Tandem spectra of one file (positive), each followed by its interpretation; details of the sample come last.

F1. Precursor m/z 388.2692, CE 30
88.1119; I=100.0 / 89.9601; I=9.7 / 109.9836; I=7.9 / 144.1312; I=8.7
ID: Tentative composition C20H38NO6+. A better scan would help confirm this. Retention 19.9 min.
Fragment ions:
  88.1119 C5H14N+

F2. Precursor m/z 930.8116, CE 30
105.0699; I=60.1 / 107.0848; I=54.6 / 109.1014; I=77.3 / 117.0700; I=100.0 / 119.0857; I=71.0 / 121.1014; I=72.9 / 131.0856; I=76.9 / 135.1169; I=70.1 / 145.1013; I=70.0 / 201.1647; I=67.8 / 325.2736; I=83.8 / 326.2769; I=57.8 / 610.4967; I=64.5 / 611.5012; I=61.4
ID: Tentative composition C58H108NO7+. Retention 19.9 min.
Fragment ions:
  105.0699 C8H9+
  107.0848 C8H11+
  109.1014 C8H13+
  117.0700 C9H9+
  119.0857 C9H11+
  121.1014 C9H13+
  131.0856 C10H11+
  135.1169 C10H15+
  145.1013 C11H13+
  325.2736 C20H37O3+

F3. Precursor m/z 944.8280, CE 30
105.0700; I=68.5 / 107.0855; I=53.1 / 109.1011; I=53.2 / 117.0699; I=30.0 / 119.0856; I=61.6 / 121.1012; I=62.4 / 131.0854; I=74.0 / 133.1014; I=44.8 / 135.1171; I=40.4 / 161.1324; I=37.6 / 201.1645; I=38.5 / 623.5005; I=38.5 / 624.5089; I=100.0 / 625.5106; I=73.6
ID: Tentative composition C59H110NO7+. A better scan would help confirm this. The spectrum may be mixed. Retention 19.9 min.
Fragment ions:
  105.0700 C8H9+
  107.0855 C8H11+
  109.1011 C8H13+
  117.0699 C9H9+
  119.0856 C9H11+
  121.1012 C9H13+
  131.0854 C10H11+
  133.1014 C10H13+
  135.1171 C10H15+
  161.1324 C12H17+

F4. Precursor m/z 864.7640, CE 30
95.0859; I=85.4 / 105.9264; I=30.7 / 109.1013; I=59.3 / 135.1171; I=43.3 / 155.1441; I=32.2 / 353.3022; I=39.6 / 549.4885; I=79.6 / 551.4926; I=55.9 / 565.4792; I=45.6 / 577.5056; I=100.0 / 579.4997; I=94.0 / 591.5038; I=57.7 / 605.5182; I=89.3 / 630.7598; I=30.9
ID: The ion is C53H102NO7+. Retention 19.9 min.

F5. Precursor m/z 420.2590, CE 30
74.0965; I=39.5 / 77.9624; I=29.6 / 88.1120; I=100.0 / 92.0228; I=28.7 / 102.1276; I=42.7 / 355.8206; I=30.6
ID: Tentative composition C20H38NO8+. Retention 19.9 min.
Fragment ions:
  74.0965 C4H12N+
  88.1120 C5H14N+
  102.1276 C6H16N+

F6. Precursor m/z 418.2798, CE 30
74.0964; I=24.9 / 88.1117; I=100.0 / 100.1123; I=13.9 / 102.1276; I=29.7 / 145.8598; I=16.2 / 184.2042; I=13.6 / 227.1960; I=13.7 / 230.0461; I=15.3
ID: Tentative composition C21H40NO7+. A better scan would help confirm this. Retention 19.9 min.
Fragment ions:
  74.0964 C4H12N+
  88.1117 C5H14N+
  100.1123 C6H14N+
  102.1276 C6H16N+

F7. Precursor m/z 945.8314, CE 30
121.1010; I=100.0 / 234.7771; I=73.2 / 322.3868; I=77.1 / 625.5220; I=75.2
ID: Tentative composition C59H110NO7+. The selected precursor is its M+1 isotope peak. The spectrum may be mixed. Retention 19.9 min.

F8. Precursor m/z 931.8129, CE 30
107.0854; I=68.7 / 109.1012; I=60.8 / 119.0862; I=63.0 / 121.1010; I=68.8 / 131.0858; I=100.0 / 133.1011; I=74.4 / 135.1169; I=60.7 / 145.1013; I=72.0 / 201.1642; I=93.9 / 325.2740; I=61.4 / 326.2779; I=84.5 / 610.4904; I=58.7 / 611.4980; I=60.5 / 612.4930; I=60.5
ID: Tentative composition C58H108NO7+. Retention 19.9 min.

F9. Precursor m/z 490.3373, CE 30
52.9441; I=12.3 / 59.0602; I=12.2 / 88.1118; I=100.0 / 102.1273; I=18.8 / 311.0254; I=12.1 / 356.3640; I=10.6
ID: Small ions: 102.1273 C6H16N+, 88.1118 C5H14N+, 59.0602 C2H7N2+. Candidate ion formulas, none certain: C25H48NO8+ 0.49. Retention 19.9 min.

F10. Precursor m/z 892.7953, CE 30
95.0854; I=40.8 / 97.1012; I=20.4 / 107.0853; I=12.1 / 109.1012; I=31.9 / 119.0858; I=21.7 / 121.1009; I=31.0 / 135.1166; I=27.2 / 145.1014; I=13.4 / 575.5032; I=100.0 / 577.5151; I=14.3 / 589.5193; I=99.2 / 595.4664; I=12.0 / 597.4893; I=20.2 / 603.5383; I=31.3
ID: Tentative composition C55H106NO7+. Retention 19.9 min.
Fragment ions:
  95.0854 C7H11+
  97.1012 C7H13+
  107.0853 C8H11+
  109.1012 C8H13+
  119.0858 C9H11+
  121.1009 C9H13+
  135.1166 C10H15+
  145.1014 C11H13+
  575.5032 C37H67O4+
  589.5193 C38H69O4+

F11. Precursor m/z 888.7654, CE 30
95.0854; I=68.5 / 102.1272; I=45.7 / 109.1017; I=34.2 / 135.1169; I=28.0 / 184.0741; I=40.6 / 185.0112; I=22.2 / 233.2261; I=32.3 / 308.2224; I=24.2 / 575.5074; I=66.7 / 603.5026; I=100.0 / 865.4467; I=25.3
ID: Small ions: 135.1169 C10H15+, 102.1272 C6H16N+, 95.0854 C7H11+. Retention 19.9 min.

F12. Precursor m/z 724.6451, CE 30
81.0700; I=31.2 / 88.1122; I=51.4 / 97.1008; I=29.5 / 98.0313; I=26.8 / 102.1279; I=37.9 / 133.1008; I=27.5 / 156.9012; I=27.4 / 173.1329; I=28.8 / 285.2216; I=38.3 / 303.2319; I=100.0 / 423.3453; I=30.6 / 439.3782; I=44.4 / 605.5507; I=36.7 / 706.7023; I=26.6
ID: The ion is C44H86NO6+. Class: Glycerolipids. A better scan would help confirm this. Retention 19.9 min.
Fragment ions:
  81.0700 C6H9+
  97.1008 C7H13+
  133.1008 C10H13+
  173.1329 C13H17+
  285.2216 C20H29O+
  303.2319 C20H31O2+
  423.3453 C26H47O4+
  439.3782 C27H51O4+
  605.5507 C39H73O4+

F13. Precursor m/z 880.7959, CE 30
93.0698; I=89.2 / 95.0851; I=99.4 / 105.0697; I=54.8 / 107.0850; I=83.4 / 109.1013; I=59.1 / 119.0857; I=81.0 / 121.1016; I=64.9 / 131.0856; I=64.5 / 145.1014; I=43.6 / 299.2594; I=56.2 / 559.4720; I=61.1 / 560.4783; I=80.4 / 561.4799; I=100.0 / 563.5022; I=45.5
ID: Small ions: 131.0856 C10H11+, 119.0857 C9H11+, 109.1013 C8H13+, 107.0850 C8H11+, 105.0697 C8H9+, 95.0851 C7H11+, 93.0698 C7H9+. The spectrum may be mixed. Retention 20.0 min.

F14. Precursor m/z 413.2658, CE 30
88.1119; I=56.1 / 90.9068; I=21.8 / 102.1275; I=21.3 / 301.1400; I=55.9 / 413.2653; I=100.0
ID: The ion is C24H38NaO4+. A better scan would help confirm this. Retention 20.0 min.

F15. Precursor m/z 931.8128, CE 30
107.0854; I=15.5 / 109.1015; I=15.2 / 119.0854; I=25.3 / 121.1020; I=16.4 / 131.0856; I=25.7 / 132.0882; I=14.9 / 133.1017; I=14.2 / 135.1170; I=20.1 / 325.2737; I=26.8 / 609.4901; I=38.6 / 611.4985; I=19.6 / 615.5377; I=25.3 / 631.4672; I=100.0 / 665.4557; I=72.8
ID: Small ions: 135.1170 C10H15+, 131.0856 C10H11+, 119.0854 C9H11+, 107.0854 C8H11+. The spectrum may be mixed. Retention 20.0 min.

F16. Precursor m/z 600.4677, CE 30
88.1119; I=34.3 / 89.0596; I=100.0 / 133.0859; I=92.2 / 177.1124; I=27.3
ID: Tentative composition C30H66NO10+. Class: Organooxygen compounds. Retention 20.0 min.
Fragment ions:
  89.0596 C4H9O2+
  133.0859 C6H13O3+
  177.1124 C8H17O4+

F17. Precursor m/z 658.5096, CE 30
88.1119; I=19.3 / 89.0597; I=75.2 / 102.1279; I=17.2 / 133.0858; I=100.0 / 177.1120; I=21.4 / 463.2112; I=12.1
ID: Likely formula C33H68O11 ([M+NH4]+, ion C33H72NO11+). Class: Organooxygen compounds. Retention 20.0 min.
Fragment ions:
  89.0597 C4H9O2+
  133.0858 C6H13O3+
  177.1120 C8H17O4+
Structure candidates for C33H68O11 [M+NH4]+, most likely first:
  C13-Alcohol-10-ethoxylate, CCCCCCCCCCCCCOCCOCCOCCOCCOCCOCCOCCOCCOCCOCCO: 0.22
  CCCCCCCCCCCC(C)OCCOCCOCCOCCOCCOCCOCCOCCOCCOCCO: 0.20
  CC(C)CCCCCCCCCCOCCOCCOCCOCCOCCOCCOCCOCCOCCOCCO: 0.05
  none of these: 0.53

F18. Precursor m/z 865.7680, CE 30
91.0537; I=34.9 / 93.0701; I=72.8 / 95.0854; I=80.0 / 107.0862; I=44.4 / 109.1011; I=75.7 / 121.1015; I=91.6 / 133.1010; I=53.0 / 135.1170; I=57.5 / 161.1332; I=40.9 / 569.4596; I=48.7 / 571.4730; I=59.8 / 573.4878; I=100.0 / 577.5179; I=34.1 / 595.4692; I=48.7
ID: Tentative composition C53H102NO7+. The selected precursor is its M+1 isotope peak. Retention 20.0 min.

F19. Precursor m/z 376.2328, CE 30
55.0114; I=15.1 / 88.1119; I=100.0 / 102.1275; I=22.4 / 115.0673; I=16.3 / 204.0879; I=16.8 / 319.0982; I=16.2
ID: Tentative composition C18H34NO7+. A better scan would help confirm this. Retention 20.0 min.
Fragment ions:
  88.1119 C5H14N+
  102.1275 C6H16N+

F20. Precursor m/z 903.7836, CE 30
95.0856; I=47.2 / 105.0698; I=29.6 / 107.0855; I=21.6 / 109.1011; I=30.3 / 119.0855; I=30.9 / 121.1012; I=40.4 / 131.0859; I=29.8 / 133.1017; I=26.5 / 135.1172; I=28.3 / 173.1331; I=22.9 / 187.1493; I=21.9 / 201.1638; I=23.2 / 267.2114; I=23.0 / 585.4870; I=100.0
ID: Tentative composition C56H104NO7+. Retention 20.0 min.

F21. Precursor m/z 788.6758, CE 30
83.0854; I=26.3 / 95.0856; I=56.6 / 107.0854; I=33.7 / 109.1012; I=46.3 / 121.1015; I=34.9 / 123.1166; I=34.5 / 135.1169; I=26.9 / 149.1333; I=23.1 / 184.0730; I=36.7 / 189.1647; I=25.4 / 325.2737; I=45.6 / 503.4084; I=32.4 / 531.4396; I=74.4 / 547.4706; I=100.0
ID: Small ions: 135.1169 C10H15+, 123.1166 C9H15+, 109.1012 C8H13+, 107.0854 C8H11+, 95.0856 C7H11+, 83.0854 C6H11+. Retention 20.0 min.

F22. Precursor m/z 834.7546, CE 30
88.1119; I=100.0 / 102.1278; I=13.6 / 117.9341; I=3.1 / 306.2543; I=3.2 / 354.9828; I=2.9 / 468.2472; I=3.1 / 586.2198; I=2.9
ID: Tentative composition C52H100NO6+. Retention 20.0 min.

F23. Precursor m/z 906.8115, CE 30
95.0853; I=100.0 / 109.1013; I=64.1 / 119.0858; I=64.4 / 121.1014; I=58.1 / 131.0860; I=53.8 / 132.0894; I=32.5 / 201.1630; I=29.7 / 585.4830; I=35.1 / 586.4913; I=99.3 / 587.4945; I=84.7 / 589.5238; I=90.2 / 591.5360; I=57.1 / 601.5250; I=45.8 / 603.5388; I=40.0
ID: The ion is C56H108NO7+. Class: Glycerolipids. A better scan would help confirm this. The spectrum may be mixed. Retention 20.0 min.
Fragment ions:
  95.0853 C7H11+
  109.1013 C8H13+
  119.0858 C9H11+
  121.1014 C9H13+
  131.0860 C10H11+
  201.1630 C15H21+

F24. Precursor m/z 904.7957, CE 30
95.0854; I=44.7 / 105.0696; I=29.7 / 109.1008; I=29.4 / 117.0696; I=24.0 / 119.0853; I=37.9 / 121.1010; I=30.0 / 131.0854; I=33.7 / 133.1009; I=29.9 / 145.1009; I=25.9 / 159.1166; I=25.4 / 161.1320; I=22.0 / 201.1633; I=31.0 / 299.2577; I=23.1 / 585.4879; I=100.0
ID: Small ions: 161.1320 C12H17+, 159.1166 C12H15+, 145.1009 C11H13+, 133.1009 C10H13+, 131.0854 C10H11+, 121.1010 C9H13+, 119.0853 C9H11+, 117.0696 C9H9+, 109.1008 C8H13+, 105.0696 C8H9+, 95.0854 C7H11+. The spectrum may be mixed. Retention 20.0 min.

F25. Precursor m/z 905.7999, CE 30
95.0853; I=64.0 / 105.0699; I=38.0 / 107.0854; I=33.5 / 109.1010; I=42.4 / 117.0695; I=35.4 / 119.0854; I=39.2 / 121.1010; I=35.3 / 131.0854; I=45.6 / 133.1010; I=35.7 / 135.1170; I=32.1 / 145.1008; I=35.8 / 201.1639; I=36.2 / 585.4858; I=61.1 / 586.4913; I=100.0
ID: Small ions: 145.1008 C11H13+, 135.1170 C10H15+, 133.1010 C10H13+, 131.0854 C10H11+, 121.1010 C9H13+, 119.0854 C9H11+, 117.0695 C9H9+, 109.1010 C8H13+, 107.0854 C8H11+, 105.0699 C8H9+, 95.0853 C7H11+. The spectrum may be mixed. Retention 20.0 min.

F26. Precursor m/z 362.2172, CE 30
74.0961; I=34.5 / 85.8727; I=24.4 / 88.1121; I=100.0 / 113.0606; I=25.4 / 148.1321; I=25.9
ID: Tentative composition C17H32NO7+. A better scan would help confirm this. Retention 20.0 min.
Fragment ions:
  74.0961 C4H12N+
  88.1121 C5H14N+
  148.1321 C7H18NO2+

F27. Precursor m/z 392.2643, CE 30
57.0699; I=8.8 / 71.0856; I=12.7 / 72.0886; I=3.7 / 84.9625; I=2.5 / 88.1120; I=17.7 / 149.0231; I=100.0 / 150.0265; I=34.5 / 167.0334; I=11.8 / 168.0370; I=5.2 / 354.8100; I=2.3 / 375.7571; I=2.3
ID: Small ions: 88.1120 C5H14N+, 71.0856 C5H11+, 57.0699 C4H9+. The spectrum may be mixed. Retention 20.0 min.

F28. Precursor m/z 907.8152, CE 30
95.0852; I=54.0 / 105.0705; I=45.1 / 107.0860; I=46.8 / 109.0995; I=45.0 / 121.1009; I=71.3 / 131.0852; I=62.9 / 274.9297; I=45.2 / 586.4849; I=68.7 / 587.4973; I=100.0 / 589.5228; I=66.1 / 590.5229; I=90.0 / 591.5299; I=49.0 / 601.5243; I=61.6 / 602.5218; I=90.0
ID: The ion is C56H108NO7+. The selected precursor is its M+1 isotope peak. The spectrum may be mixed. Retention 20.0 min.

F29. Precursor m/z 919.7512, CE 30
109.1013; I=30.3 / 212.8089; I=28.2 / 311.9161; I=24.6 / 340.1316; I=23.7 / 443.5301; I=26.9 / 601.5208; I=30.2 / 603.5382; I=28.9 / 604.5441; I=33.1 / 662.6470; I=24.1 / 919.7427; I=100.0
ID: Tentative composition C58H99N2O6+. This ion alone may not settle the call. The spectrum may be mixed. Retention 20.0 min.
Fragment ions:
  109.1013 C8H13+
  340.1316 C23H18NO2+
  601.5208 C42H67NO+•
  604.5441 C42H70NO+
  662.6470 C46H82N2+•
  919.7427 precursor

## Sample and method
Acquired on: Thermo Orbitrap ID-X Tribrid
Study design: Lipidomics of C. elegans comparing wild type, osm-8 null mutants and osm-8; ptr-23 double mutants grown under isotonic conditions. The study asks how skin-expressed osm-8 and ptr-23 alter lysosomal lipids such as BMP.
Sample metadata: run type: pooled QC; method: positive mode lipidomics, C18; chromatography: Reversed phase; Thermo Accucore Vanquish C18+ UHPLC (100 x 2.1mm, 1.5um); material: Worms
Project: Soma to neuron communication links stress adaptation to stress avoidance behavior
